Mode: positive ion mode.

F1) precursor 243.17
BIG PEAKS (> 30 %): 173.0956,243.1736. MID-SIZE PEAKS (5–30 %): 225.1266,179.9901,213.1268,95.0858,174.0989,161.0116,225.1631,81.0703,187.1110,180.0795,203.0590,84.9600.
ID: Fragments with one fitting formula: 95.0858 C7H11+. RT 2393 s.

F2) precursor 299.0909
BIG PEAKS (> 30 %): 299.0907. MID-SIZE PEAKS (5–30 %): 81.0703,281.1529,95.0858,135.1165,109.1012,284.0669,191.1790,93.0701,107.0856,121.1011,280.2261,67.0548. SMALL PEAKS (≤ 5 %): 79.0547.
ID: Fragments with one fitting formula: 109.1012 C8H13+, 107.0856 C8H11+, 95.0858 C7H11+, 93.0701 C7H9+. RT 2396 s.

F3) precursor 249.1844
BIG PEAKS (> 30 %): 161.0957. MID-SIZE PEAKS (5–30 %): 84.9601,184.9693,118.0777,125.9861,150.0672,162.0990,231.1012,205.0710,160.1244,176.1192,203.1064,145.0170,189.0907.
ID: Not annotated. RT 2409 s.

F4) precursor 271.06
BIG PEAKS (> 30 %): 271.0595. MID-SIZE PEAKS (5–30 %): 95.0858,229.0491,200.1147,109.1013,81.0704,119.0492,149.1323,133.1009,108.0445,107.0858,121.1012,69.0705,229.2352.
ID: Fragments with one fitting formula: 108.0445 C6H6NO+. RT 2409 s.

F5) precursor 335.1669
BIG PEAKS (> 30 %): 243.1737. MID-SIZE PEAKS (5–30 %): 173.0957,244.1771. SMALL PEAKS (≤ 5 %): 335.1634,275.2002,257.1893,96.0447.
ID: No confident match or formula. RT 2411 s.

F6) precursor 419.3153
BIG PEAKS (> 30 %): 119.0491,149.0230. MID-SIZE PEAKS (5–30 %): 71.0861,85.1015,57.0706,108.0445,120.0525,69.0340. SMALL PEAKS (≤ 5 %): 150.0263,342.3000,384.3094,83.0496,129.0545,86.0603.
ID: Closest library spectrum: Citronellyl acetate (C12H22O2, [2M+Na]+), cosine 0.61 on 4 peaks; too weak to name it. Fragments with one fitting formula: 108.0445 C6H6NO+, 85.1015 C6H13+. RT 2414 s.

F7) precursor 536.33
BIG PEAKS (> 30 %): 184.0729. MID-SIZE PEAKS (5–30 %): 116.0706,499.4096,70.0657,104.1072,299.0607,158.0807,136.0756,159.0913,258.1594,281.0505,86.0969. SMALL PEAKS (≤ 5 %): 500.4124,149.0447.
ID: Fragments with one fitting formula: 159.0913 C10H11N2+, 158.0807 C7H12NO3+, 136.0756 C8H10NO+, 116.0706 C5H10NO2+, 104.1072 C5H14NO+. RT 2417 s.

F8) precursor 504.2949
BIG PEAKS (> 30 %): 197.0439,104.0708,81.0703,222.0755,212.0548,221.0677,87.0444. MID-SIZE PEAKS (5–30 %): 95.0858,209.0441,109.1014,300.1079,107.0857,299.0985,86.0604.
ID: Fragments with one fitting formula: 109.1014 C8H13+, 107.0857 C8H11+, 104.0708 C4H10NO2+, 95.0858 C7H11+, 87.0444 C4H7O2+, 86.0604 C4H8NO+. RT 2417 s.

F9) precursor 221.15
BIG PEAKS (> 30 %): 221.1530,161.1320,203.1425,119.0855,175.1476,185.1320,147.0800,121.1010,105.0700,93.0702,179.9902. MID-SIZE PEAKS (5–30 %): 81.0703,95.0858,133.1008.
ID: Fragments with one fitting formula: 147.0800 C10H11O+, 95.0858 C7H11+. RT 2425 s.

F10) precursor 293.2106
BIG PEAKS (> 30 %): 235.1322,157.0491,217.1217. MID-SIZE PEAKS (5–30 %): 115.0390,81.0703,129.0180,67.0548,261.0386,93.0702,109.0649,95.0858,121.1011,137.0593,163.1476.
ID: Fragments with one fitting formula: 163.1476 C12H19+, 115.0390 C5H7O3+, 109.0649 C7H9O+, 95.0858 C7H11+, 93.0702 C7H9+. RT 2428 s.

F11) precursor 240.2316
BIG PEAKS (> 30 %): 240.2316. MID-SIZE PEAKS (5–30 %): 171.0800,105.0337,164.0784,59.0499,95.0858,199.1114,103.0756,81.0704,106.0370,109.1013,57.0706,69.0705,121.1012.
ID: Fragments with one fitting formula: 109.1013 C8H13+, 95.0858 C7H11+. RT 2429 s.

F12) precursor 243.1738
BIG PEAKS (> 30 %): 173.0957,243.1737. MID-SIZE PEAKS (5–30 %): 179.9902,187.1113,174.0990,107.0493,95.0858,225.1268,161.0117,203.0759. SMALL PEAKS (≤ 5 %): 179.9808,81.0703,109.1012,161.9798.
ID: Fragments with one fitting formula: 107.0493 C7H7O+, 95.0858 C7H11+. RT 2435 s.

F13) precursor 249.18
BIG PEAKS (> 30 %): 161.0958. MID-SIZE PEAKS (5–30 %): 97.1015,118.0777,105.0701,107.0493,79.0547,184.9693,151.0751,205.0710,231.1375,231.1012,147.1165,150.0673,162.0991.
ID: Fragments with one fitting formula: 97.1015 C7H13+. RT 2437 s.

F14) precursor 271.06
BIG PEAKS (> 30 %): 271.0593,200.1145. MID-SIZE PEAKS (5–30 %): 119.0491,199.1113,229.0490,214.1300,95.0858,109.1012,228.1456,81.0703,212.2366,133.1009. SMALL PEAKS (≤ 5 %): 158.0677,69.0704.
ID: Unassigned. RT 2438 s.

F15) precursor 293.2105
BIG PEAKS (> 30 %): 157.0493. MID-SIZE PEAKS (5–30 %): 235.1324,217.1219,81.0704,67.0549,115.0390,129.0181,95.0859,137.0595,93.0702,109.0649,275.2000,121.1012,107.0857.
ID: Fragments with one fitting formula: 137.0595 C8H9O2+, 115.0390 C5H7O3+, 109.0649 C7H9O+, 107.0857 C8H11+, 95.0859 C7H11+, 93.0702 C7H9+. RT 2449 s.

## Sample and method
Sample origin: Aspergillus wentii
MS platform: Q Exactive
Study: FAC-MS A terreus
